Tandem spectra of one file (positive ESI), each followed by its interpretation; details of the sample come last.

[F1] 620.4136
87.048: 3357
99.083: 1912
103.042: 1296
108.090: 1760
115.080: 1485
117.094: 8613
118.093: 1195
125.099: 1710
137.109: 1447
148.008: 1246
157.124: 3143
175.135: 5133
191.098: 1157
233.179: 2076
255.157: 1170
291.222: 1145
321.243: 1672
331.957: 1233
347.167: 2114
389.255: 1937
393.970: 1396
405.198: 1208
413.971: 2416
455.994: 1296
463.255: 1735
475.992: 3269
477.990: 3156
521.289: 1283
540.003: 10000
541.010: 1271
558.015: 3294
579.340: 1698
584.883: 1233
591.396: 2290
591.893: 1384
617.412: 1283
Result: Unassigned. It comes off at 7.6 min.

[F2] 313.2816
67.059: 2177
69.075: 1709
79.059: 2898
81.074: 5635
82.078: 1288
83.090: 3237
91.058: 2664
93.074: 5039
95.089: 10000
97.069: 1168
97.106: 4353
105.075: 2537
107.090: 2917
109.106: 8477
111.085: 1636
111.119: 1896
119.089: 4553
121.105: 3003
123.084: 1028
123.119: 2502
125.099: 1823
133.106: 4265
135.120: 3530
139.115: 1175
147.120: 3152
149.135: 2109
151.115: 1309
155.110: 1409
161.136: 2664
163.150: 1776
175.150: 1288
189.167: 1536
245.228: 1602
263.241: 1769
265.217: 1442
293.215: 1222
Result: Not annotated. It comes off at 6.4 min.

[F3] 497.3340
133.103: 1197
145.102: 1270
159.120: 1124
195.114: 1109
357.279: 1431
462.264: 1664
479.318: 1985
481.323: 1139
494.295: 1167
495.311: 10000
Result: No confident match or formula. It comes off at 7.0 min.

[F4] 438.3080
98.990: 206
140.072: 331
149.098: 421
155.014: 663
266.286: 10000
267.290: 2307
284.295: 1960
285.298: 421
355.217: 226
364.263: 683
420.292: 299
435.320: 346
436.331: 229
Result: Candidate ion formulas, none certain: C25H44NO3S+ (score 0.13, explains 65%). It comes off at 6.8 min.

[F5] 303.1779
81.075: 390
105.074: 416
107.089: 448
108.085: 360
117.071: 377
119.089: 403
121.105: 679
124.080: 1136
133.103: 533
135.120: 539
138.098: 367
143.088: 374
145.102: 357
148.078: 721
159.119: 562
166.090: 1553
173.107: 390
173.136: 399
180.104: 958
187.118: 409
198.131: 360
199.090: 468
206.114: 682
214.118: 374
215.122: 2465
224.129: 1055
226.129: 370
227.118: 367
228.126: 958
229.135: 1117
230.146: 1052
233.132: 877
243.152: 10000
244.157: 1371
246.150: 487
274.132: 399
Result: Ion formula probably C11H23N6O4+. The call may need more than this one scan. Much of the strong signal is not assigned to this ion. It comes off at 5.1 min.

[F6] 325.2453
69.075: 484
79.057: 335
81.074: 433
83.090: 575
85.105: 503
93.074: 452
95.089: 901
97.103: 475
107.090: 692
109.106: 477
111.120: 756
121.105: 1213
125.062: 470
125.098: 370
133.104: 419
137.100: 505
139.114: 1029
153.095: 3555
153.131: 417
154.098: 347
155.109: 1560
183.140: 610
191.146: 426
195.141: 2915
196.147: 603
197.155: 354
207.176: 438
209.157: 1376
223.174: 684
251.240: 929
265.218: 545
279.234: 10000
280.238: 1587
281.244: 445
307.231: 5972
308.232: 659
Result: No confident match or formula. It comes off at 6.3 min.

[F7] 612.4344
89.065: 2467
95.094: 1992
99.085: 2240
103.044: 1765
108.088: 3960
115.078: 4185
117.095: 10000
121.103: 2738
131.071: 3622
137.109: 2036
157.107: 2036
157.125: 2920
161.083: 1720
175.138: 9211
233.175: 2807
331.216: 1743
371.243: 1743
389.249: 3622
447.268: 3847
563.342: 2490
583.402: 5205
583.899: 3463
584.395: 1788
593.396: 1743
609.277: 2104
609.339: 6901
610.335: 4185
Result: No annotation. It comes off at 8.1 min.

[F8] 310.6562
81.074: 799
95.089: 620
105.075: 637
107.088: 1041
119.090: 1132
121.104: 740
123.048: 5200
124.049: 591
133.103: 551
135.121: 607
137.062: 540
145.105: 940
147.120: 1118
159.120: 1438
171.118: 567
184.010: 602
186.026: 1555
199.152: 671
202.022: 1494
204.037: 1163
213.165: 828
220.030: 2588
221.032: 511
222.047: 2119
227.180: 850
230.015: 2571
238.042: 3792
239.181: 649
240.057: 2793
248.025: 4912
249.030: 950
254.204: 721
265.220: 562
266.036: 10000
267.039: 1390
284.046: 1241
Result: Unassigned. It comes off at 6.3 min.

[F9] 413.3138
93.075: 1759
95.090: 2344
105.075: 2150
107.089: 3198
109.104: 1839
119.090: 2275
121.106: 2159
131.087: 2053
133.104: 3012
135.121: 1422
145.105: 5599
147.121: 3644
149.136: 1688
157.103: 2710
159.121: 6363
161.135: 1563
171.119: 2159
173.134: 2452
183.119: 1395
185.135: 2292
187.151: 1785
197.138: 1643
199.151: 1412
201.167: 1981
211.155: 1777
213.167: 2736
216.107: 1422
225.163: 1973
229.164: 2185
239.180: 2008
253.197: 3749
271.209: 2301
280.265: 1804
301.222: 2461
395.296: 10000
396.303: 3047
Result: No confident match or formula. It comes off at 5.4 min.

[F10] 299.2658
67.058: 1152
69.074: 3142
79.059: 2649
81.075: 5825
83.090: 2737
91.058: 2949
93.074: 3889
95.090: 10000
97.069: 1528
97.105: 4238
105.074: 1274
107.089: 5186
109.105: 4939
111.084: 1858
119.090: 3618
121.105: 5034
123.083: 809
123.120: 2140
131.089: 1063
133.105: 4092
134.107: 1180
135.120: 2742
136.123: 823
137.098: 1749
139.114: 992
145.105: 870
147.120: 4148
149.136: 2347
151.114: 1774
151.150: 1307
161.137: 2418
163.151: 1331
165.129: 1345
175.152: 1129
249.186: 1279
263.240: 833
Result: No annotation. It comes off at 5.6 min.

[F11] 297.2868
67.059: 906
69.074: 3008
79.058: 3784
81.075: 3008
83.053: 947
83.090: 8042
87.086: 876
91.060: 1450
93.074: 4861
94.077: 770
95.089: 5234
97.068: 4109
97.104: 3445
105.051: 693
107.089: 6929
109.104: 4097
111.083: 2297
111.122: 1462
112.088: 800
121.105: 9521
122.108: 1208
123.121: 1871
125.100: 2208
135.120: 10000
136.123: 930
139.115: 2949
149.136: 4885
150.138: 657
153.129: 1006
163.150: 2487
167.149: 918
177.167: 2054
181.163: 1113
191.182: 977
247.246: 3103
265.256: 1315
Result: No confident match or formula. It comes off at 8.2 min.

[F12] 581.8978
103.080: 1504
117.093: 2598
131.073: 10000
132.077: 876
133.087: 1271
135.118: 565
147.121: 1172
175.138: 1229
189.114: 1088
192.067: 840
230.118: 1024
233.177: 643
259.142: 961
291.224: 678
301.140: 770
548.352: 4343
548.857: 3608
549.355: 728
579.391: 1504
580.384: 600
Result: Unassigned. It comes off at 7.0 min.

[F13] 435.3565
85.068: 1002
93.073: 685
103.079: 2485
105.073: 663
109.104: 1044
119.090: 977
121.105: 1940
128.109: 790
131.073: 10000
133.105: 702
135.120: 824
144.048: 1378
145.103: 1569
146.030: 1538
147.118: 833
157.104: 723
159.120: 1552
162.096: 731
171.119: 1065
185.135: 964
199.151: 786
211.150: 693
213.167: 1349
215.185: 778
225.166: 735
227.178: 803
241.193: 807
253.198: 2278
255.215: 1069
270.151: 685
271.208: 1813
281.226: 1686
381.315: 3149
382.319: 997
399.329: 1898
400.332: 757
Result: Unassigned. It comes off at 4.8 min.

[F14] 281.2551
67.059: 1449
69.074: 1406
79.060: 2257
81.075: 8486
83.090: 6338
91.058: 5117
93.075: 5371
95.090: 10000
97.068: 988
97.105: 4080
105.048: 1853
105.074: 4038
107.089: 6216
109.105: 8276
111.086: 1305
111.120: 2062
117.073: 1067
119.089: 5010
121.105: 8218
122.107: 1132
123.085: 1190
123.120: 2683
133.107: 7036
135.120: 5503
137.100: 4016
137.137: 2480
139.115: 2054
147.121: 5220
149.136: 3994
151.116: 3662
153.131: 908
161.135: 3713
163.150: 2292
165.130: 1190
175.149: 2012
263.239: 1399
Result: Unknown. It comes off at 5.6 min.

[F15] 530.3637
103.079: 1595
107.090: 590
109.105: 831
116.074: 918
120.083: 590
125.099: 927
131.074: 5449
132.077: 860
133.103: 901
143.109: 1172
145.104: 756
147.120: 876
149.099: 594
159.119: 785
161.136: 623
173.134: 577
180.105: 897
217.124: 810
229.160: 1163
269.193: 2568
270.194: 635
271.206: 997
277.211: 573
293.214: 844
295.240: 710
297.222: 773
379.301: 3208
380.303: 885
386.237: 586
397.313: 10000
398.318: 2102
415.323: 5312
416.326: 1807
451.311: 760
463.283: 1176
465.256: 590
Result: Not annotated. It comes off at 4.7 min.

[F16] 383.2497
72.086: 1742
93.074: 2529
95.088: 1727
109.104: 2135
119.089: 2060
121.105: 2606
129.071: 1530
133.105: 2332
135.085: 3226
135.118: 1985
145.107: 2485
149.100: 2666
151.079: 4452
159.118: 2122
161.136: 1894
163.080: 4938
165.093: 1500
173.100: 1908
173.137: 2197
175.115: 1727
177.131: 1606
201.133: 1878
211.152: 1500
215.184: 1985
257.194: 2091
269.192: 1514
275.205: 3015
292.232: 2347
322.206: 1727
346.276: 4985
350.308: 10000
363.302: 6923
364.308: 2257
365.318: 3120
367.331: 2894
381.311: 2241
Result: No confident match or formula. It comes off at 5.4 min.

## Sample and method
Sample origin: Mus musculus
Acquired on: impact
Extract: 50% methanol
Health: Chagas disease (infected)
Time: day 64 post-infection
Infection phase: post
Material: feces
Latitude and longitude as deposited: 32.84 N, 117.26 W
Method: LC-MS C18 positive ESI, maXis Impact
Treatment: Trypanosoma cruzi infection (CL+Luc)
MassIVE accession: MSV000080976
